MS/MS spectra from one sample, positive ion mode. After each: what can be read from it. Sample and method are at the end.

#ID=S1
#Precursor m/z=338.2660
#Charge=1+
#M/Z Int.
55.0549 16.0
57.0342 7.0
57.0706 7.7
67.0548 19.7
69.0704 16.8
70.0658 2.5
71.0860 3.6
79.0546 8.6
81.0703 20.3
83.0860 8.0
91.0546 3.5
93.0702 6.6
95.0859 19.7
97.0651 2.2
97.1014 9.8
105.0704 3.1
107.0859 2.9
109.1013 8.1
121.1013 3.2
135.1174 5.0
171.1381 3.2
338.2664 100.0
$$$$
C18H37NNaO3+; most likely C18H37NO3 as [M+Na]+. No structure assigned. Another ion of the same compound would help confirm this. Retention 2.8 min.

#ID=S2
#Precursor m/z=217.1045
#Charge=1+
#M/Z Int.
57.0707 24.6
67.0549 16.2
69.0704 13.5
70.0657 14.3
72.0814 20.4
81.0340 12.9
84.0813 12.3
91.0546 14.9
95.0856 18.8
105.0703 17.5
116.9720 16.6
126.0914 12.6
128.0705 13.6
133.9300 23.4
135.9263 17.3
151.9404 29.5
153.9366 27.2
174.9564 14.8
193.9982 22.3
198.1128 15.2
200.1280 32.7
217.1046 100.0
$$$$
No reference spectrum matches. No confident formula. Low-mass fragments fit 126.0914 C7H12NO+, 105.0703 C8H9+, 91.0546 C7H7+, 84.0813 C5H10N+, 67.0549 C5H7+. Retention 2.8 min.

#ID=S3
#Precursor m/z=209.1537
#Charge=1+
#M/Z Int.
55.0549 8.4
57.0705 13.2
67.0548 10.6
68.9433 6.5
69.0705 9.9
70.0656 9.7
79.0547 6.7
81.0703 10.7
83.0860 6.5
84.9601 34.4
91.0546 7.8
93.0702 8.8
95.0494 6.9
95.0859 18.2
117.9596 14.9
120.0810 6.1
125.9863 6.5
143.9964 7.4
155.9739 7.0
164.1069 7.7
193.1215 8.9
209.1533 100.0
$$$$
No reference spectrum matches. No confident formula. Low-mass fragments fit 95.0859 C7H11+, 93.0702 C7H9+, 81.0703 C6H9+, 69.0705 C5H9+, 67.0548 C5H7+. Retention 2.8 min.

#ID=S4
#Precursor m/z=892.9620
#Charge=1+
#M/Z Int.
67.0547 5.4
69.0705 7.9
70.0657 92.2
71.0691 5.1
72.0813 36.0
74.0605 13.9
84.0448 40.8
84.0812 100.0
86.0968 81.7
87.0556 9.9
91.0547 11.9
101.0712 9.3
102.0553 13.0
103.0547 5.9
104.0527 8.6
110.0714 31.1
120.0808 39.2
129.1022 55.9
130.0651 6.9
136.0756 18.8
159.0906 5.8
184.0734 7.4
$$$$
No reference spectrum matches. No confident formula. Low-mass fragments fit 129.1022 C6H13N2O+, 86.0968 C5H12N+, 84.0812 C5H10N+, 84.0448 C4H6NO+, 70.0657 C4H8N+. Retention 2.8 min.

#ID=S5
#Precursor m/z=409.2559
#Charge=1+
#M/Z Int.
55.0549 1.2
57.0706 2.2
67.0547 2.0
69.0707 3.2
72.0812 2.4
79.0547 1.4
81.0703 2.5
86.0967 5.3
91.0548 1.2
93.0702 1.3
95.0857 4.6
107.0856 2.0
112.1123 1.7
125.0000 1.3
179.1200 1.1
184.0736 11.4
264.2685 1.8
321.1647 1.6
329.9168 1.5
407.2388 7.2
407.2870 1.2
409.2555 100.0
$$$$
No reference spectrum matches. No confident formula. Low-mass fragments fit 107.0856 C8H11+, 95.0857 C7H11+, 86.0967 C5H12N+, 81.0703 C6H9+, 72.0812 C4H10N+. Retention 2.8 min.

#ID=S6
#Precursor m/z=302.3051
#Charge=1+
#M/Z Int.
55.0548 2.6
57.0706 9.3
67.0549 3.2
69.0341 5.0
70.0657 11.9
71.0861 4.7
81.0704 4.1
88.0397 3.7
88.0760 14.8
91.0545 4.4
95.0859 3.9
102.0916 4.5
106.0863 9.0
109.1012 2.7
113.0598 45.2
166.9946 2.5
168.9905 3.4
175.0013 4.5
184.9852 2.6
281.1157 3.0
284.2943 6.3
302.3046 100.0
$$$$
Assigned ions: 81.0704 C6H9+, 71.0861 C5H11+, 69.0341 C4H5O+, 57.0706 C4H9+. Composition C18H40NO2+; not identified further. Retention 2.8 min.

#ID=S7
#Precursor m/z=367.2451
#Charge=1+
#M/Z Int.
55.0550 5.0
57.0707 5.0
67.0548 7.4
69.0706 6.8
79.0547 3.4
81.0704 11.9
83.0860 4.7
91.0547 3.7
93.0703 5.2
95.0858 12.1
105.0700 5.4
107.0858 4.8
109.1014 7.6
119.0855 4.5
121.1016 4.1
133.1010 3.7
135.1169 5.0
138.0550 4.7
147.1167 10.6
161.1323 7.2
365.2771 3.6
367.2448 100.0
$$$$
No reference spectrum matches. No confident formula. Low-mass fragments fit 147.1167 C11H15+, 109.1014 C8H13+, 95.0858 C7H11+, 81.0704 C6H9+, 67.0548 C5H7+. Retention 2.8 min.

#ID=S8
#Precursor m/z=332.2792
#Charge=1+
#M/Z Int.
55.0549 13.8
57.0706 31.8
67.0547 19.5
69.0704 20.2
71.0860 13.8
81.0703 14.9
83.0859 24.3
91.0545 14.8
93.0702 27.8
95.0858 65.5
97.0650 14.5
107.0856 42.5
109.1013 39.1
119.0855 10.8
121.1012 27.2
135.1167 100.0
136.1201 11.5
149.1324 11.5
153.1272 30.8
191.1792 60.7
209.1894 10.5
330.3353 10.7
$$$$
Fragment formulas: 135.1167 C10H15+, 107.0856 C8H11+, 95.0858 C7H11+. C18H38NO4+; most likely C18H34O4 as [M+NH4]+. No structure assigned. Retention 2.9 min.
Chance of each structure for C18H34O4 [M+NH4]+: CC(C)CC(C)(C#CC(C)(CC(C)C)OCCO)OCCO, p=0.29 | none of these, p=0.71

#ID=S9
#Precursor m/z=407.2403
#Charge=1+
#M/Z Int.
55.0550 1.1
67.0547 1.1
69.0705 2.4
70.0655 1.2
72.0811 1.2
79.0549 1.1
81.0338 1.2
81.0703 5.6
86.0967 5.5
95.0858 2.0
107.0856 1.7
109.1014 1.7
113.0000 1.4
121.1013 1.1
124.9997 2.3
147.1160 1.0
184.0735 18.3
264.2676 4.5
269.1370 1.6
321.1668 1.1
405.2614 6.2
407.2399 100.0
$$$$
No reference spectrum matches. No confident formula. Low-mass fragments fit 109.1014 C8H13+, 95.0858 C7H11+, 86.0967 C5H12N+, 81.0703 C6H9+, 69.0705 C5H9+. Retention 2.9 min.

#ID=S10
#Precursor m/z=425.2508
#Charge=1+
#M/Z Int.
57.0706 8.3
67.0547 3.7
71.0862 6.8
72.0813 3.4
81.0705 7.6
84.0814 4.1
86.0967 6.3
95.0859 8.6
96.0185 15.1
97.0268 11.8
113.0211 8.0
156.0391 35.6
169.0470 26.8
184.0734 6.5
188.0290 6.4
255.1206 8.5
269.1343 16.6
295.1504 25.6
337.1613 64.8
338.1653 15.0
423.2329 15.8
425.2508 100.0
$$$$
Peaks explained: 169.0470 C6H10NaO4+, 97.0268 C3H6NaO2+, 95.0859 C7H11+. C21H38NaO7+; most likely C21H38O7 as [M+Na]+. No structure assigned. Retention 2.8 min.

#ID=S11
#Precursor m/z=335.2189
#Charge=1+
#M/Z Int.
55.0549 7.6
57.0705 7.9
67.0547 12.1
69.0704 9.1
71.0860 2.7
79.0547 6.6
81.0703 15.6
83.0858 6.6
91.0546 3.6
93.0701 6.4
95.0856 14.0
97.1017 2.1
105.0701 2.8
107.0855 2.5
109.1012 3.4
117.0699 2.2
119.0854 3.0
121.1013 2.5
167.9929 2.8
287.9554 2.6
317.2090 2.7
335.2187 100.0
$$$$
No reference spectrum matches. No confident formula. Mass differences fit H2O to 317.2090. Low-mass fragments fit 95.0856 C7H11+, 81.0703 C6H9+, 79.0547 C6H7+, 69.0704 C5H9+, 67.0547 C5H7+. Retention 2.8 min.

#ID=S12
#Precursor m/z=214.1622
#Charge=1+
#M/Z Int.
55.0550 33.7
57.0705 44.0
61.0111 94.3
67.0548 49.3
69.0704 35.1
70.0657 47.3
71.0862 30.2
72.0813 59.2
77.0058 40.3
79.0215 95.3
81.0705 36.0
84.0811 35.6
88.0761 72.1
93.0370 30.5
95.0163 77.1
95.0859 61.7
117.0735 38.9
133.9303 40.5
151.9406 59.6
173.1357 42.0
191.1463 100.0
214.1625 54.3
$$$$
Best ion formula, uncertain: C12H24NS+. This spectrum alone may not be enough to confirm it. Retention 2.8 min.

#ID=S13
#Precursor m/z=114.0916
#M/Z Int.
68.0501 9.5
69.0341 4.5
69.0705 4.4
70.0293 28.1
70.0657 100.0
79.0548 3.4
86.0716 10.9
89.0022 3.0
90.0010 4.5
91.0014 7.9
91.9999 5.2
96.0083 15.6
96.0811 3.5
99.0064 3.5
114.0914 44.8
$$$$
Peaks explained: 70.0657 C4H8N+, 70.0293 C3H4NO+, 69.0705 C5H9+, 69.0341 C4H5O+, 68.0501 C4H6N+. C6H12NO+; most likely C6H11NO as [M+H]+. No structure assigned. Retention 2.8 min.

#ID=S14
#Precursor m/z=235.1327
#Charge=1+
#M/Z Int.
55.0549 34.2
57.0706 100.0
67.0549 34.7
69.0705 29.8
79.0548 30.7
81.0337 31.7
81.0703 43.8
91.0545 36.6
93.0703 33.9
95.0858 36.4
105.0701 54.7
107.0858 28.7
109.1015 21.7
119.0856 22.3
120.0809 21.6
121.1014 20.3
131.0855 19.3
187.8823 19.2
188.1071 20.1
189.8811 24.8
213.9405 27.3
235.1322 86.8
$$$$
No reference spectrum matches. No confident formula. Low-mass fragments fit 105.0701 C8H9+, 95.0858 C7H11+, 93.0703 C7H9+, 91.0545 C7H7+, 81.0703 C6H9+. Retention 2.9 min.

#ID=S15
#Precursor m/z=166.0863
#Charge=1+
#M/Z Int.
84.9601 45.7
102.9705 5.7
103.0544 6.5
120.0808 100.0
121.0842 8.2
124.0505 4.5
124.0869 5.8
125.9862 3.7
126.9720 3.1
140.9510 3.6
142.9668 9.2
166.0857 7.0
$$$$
C9H12NO2+; most likely C9H11NO2 as [M+H]+. No structure assigned. A better scan would help confirm this. Retention 2.8 min.
Chance of each structure: Cinnamic acid, O=C(O)C=Cc1ccccc1 as [M+NH4]+, p=0.09 | Phenylalanine, NC(Cc1ccccc1)C(=O)O as [M+H]+, p=0.06 | none of these, p=0.85

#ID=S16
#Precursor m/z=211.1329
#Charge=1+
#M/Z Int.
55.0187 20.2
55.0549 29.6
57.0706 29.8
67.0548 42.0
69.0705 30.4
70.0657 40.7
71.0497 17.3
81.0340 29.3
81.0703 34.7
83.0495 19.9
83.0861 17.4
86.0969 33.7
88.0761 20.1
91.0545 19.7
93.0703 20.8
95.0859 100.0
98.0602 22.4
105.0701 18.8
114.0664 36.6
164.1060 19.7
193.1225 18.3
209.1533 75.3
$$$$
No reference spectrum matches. No confident formula. Mass differences fit H2O to 193.1225. Low-mass fragments fit 95.0859 C7H11+, 86.0969 C5H12N+, 81.0703 C6H9+, 69.0705 C5H9+, 67.0548 C5H7+. Retention 2.8 min.

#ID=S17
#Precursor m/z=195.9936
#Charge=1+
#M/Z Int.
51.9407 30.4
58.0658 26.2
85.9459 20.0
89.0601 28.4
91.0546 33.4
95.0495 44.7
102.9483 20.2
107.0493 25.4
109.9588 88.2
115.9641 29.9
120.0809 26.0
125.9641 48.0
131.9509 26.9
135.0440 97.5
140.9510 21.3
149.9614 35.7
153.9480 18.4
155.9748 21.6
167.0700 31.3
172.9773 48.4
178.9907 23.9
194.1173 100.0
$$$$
Reads as inorganic or metal-containing ion. Retention 2.9 min.

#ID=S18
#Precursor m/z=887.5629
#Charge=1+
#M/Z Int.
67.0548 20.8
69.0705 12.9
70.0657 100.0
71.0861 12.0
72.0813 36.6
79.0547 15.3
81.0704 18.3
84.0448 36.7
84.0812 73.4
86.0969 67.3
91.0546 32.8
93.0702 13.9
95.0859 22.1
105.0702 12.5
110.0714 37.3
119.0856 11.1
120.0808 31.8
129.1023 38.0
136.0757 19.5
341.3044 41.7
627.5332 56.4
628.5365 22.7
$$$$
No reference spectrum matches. No confident formula. Low-mass fragments fit 129.1023 C6H13N2O+, 110.0714 C5H8N3+, 86.0969 C5H12N+, 84.0812 C5H10N+, 70.0657 C4H8N+. Retention 2.8 min.

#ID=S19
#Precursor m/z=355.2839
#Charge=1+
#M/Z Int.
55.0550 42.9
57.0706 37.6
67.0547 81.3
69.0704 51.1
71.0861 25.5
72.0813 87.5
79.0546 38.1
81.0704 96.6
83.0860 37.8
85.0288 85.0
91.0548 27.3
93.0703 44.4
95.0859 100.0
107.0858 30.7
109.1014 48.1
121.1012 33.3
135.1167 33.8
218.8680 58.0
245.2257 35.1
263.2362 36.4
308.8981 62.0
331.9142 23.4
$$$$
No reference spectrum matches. No confident formula. Low-mass fragments fit 95.0859 C7H11+, 85.0288 C4H5O2+, 81.0704 C6H9+, 72.0813 C4H10N+, 67.0547 C5H7+. Retention 2.8 min.

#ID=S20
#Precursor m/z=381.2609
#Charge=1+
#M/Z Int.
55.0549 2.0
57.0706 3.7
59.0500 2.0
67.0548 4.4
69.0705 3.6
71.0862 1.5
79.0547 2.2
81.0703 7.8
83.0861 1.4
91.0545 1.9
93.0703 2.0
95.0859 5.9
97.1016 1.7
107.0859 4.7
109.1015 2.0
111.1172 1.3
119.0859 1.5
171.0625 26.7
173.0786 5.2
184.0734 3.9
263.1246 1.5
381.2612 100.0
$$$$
Assigned ions: 173.0786 C6H14NaO4+, 171.0625 C6H12NaO4+, 107.0859 C8H11+, 95.0859 C7H11+, 81.0703 C6H9+, 67.0548 C5H7+. Best ion formula, uncertain: C20H38NaO5+. Retention 2.9 min.

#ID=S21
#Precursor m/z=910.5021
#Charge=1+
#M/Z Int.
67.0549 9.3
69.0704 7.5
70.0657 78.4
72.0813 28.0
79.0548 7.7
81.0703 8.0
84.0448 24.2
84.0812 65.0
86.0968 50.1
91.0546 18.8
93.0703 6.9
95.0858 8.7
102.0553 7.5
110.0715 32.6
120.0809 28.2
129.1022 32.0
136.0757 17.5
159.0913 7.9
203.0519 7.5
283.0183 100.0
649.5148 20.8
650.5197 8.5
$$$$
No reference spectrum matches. No confident formula. Low-mass fragments fit 129.1022 C6H13N2O+, 110.0715 C5H8N3+, 86.0968 C5H12N+, 84.0812 C5H10N+, 70.0657 C4H8N+. Retention 2.8 min.

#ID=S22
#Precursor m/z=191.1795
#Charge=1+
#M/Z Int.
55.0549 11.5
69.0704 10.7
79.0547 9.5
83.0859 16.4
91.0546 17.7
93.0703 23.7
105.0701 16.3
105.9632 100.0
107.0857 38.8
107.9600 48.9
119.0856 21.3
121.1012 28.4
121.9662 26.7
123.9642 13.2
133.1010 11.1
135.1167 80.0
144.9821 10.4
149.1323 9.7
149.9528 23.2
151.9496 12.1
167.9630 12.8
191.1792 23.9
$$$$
Peaks explained: 135.1167 C10H15+, 121.1012 C9H13+, 107.0857 C8H11+. Composition C14H23+; not identified further. May be an in-source fragment. Retention 2.9 min.

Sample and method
MS platform: Q Exactive Plus
Preparation in this study: Tissue homogenised in water, extracted with 50% methanol then 3:1 dichloromethane:methanol, pooled; Kinetex C8 UHPLC, Q Exactive Plus, positive mode data-dependent MS/MS.
Method: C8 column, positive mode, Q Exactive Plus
Run type: pooled QC
Dataset: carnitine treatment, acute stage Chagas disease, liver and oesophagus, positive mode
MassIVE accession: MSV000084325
